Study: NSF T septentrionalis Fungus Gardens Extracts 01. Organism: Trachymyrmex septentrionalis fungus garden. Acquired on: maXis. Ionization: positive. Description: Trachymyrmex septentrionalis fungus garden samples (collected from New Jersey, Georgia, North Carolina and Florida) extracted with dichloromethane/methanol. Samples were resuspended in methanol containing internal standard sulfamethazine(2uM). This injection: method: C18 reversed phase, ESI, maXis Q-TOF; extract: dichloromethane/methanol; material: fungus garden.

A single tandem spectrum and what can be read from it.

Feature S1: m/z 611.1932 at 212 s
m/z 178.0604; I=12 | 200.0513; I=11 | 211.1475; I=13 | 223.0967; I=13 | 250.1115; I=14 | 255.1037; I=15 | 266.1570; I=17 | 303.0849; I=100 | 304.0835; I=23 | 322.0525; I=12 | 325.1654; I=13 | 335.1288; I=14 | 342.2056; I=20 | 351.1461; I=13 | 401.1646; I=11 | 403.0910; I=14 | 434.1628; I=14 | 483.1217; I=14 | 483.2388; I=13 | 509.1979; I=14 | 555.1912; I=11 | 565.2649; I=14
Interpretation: Tentative composition C28H35O15+. A better scan would help confirm this.
